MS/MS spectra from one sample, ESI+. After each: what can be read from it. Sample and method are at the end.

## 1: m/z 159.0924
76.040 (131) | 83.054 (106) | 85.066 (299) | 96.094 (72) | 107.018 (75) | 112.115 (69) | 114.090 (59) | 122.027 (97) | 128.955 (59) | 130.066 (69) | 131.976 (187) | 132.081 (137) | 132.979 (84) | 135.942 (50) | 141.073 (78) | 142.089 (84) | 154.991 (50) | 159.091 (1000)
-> Ion formula C10H11N2+; adduct and structure open. A better scan would help confirm this. Elutes at 1.6 min.

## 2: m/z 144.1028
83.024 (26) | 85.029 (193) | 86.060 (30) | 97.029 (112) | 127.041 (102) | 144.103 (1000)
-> Best ion formula, uncertain: C7H14NO2+. A better scan would help confirm this. Elutes at 0.3 min.

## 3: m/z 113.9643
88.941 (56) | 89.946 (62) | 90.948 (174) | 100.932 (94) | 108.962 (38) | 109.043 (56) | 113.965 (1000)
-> Likely iron adduct ion: FeC2H4NO+. A better scan would help confirm this. Confidence 0.92. Elutes at 1.6 min.

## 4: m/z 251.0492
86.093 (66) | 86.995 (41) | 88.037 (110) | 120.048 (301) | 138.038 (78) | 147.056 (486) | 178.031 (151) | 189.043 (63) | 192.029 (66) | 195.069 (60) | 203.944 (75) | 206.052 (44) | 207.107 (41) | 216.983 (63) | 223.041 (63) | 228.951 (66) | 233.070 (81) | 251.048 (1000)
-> Ranked ion formulas (unconfirmed): C11H11N2O3S+ (score 0.38, explains 55%). Elutes at 1.7 min.

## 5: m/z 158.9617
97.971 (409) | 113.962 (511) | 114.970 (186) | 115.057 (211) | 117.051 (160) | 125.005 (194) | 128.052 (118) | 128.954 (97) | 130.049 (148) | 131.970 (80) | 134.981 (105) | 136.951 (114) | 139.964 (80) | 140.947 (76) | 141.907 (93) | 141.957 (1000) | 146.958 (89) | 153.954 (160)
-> Likely inorganic or metal-containing ion. A better scan would help confirm this. Confidence 0.77. Elutes at 0.8 min.

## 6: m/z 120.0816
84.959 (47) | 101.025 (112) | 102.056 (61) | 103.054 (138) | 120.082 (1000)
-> Ion formula C8H10N+; adduct and structure open. A better scan would help confirm this. Elutes at 0.5 min.

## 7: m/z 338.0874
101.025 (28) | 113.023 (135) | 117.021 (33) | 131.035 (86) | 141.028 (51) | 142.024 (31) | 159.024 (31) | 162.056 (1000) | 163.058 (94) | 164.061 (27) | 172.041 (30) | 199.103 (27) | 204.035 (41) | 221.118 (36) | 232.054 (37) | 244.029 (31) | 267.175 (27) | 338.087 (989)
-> Ion C15H16NO8+, likely [M+H]+ of C15H15NO8; structure open. Class: Organooxygen compounds. Confidence 0.82. Elutes at 1.7 min.
Annotated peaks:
338.087: C15H16NO8+ (precursor)
162.056: C9H8NO2+
131.035: C5H7O4+
113.023: C5H5O3+

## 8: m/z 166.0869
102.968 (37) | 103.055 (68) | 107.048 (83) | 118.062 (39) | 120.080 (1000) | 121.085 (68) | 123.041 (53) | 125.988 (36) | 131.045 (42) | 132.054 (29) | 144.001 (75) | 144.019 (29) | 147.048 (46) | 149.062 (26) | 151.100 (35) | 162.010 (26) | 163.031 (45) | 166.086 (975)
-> Best ion formula, uncertain: C9H12NO2+. A better scan would help confirm this. Confidence 0.68. Elutes at 0.4 min.
Possible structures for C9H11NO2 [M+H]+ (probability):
Phenylalanine, NC(Cc1ccccc1)C(=O)O, p=41%
something else, p=59%
Annotated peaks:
166.086: C9H12NO2+ (precursor)
120.080: C8H10N+
107.048: C7H7O+
103.055: C8H7+

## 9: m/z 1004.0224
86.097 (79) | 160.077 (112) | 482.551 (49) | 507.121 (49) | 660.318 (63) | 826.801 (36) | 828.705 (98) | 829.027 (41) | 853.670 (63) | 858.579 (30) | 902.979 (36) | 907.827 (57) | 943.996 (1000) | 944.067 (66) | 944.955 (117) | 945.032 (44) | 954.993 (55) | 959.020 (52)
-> Precursor loses C3H9N to 944.955. Elutes at 0.9 min.

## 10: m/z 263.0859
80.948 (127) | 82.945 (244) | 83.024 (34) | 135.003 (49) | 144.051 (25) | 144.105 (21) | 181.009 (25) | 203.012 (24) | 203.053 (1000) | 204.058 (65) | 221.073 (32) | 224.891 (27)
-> Ranked ion formulas (unconfirmed): C13H15N2O2S+ (score 0.08, explains 37%). Elutes at 0.3 min.

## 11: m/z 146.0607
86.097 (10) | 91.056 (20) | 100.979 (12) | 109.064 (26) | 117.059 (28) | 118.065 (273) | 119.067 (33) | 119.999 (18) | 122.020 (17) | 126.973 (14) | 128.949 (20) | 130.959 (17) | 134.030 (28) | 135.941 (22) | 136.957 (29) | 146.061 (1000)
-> Ion formula C9H8NO+; adduct and structure open. A better scan would help confirm this. Confidence 0.93. Elutes at 1.6 min.
Annotated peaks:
146.061: C9H8NO+ (precursor)
118.065: C8H8N+

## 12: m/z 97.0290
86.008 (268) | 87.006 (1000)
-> Best ion formula, uncertain: C5H5O2+. Possibly formed in the source. Elutes at 1.8 min.

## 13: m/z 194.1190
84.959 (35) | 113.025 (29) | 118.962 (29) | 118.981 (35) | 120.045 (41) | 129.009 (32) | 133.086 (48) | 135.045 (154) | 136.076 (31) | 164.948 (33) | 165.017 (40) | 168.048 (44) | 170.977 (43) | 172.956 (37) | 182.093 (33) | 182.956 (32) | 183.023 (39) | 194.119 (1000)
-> Ion formula C11H16NO2+; adduct and structure open. A better scan would help confirm this. Elutes at 1.4 min.

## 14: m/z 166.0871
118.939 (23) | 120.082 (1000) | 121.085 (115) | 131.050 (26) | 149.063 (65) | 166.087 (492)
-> Best ion formula, uncertain: C9H12NO2+. A better scan would help confirm this. Confidence 0.81. Elutes at 1.1 min.
Possible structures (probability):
Cinnamic acid, O=C(O)C=Cc1ccccc1 as [M+NH4]+, p=21%
Phenylalanine, NC(Cc1ccccc1)C(=O)O as [M+H]+, p=5%
something else, p=74%
Annotated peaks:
166.087: C9H12NO2+ (precursor)
120.082: C8H10N+

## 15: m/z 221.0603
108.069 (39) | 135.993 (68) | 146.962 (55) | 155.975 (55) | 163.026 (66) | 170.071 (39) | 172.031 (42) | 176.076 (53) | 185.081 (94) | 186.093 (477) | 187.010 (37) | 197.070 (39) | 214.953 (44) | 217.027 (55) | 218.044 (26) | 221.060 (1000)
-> Ion formula C10H10ClN4+; adduct and structure open. A better scan would help confirm this. Elutes at 1.6 min.

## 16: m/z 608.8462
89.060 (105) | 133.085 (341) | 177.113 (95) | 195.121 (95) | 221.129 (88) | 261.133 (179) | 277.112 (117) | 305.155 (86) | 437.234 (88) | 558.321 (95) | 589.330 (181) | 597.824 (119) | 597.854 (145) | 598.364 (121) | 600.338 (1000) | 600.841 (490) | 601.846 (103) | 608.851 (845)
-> No annotation. Elutes at 2.2 min.

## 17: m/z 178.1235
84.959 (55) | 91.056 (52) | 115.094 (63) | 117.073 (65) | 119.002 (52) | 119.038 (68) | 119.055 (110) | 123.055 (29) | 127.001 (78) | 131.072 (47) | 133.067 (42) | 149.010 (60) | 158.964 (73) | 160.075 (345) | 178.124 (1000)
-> Ion formula C11H16NO+; adduct and structure open. A better scan would help confirm this. Elutes at 1.5 min.

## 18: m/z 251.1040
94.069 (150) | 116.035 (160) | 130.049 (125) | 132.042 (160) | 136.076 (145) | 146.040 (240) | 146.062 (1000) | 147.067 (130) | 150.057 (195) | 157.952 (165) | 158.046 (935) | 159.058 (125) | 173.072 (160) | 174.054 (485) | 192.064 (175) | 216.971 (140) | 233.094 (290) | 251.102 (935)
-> Likely 2-acetamido-4-(2-aminophenyl)-4-oxobutanoic acid, CC(=O)NC(CC(=O)c1ccccc1N)C(=O)O (C12H14N2O4, [M+H]+). Class: Organooxygen compounds. Confidence 0.73. Elutes at 1.9 min.
Possible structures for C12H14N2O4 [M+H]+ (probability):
2-acetamido-4-(2-aminophenyl)-4-oxobutanoic acid, CC(=O)NC(CC(=O)c1ccccc1N)C(=O)O, p=73%
something else, p=27%
Annotated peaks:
251.102: C12H15N2O4+ (precursor)
233.094: C12H13N2O3+
174.054: C10H8NO2+
173.072: C10H9N2O+
158.046: C6H8NO4+ (piece *C(=O)CC(NC(C)=O)C(=O)O)
146.062: C9H8NO+
136.076: C8H10NO+ (piece *CC(=O)c1ccccc1N)
116.035: C4H6NO3+ (piece *C(NC(C)=O)C(=O)O)

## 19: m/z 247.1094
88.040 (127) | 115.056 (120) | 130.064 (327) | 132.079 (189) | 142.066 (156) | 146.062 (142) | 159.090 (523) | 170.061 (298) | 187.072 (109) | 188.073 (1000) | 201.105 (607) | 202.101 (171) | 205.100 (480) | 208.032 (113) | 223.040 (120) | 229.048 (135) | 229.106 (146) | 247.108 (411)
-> Likely N-Acetyltryptophan, CC(=O)NC(Cc1c[nH]c2ccccc12)C(=O)O (C13H14N2O3, [M+H]+). Confidence 0.83. Elutes at 2.0 min.
Possible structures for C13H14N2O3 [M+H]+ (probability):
N-Acetyltryptophan, CC(=O)NC(Cc1c[nH]c2ccccc12)C(=O)O, p=83%
something else, p=17%
Annotated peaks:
247.108: C13H15N2O3+ (precursor)
205.100: C11H13N2O2+
188.073: C11H10NO2+ (piece *C(Cc1c[nH]c2ccccc12)C(=O)O)
170.061: C11H8NO+
142.066: C10H8N+
115.056: C9H7+
88.040: C3H6NO2+

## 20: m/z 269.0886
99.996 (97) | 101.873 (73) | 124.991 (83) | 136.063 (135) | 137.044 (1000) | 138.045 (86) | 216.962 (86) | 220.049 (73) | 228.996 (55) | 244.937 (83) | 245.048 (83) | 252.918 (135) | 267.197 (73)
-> Likely Inosine, O=c1nc[nH]c2c1ncn2C1OC(CO)C(O)C1O (C10H12N4O5, [M+H]+). Class: Purine nucleosides. Confidence 0.86. Elutes at 0.8 min.
Possible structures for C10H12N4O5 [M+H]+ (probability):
Inosine, O=c1nc[nH]c2c1ncn2C1OC(CO)C(O)C1O, p=86%
something else, p=14%

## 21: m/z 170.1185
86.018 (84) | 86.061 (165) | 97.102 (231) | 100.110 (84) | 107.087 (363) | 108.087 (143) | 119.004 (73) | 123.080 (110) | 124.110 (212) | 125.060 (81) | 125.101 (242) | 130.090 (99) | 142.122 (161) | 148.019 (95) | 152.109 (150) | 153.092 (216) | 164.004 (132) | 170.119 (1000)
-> Ion formula C9H16NO2+; adduct and structure open. Elutes at 1.9 min.

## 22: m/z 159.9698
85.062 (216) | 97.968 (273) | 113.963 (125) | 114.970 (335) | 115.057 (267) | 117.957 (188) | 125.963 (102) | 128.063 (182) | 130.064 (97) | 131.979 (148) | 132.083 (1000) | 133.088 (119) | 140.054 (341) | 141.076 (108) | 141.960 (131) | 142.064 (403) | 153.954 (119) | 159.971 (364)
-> Best ion formula, uncertain: C4H2NO4S+. A better scan would help confirm this. Elutes at 1.5 min.

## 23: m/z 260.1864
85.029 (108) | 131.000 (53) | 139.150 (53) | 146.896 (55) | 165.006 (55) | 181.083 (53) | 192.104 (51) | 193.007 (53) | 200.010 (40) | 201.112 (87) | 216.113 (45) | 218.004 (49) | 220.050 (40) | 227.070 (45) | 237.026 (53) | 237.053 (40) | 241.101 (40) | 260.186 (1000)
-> Best ion formula, uncertain: C13H26NO4+. A better scan would help confirm this. Elutes at 2.0 min.

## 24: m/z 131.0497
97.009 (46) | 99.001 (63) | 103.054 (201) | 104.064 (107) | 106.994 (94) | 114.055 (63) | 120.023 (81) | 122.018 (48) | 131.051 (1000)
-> Best ion formula, uncertain: C9H7O+. Elutes at 2.1 min.

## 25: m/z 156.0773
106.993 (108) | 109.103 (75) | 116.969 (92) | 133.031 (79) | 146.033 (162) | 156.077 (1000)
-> Best ion formula, uncertain: C6H10N3O2+. Elutes at 1.5 min.

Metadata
Species: Mus musculus
Instrument: Bruker impact HD (Q-TOF)
Preparation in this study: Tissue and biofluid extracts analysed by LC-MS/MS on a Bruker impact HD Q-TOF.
Sample: time: embryonic day 17.5; treatment: poly(I:C) (maternal immune stimulation); material: serum
Study: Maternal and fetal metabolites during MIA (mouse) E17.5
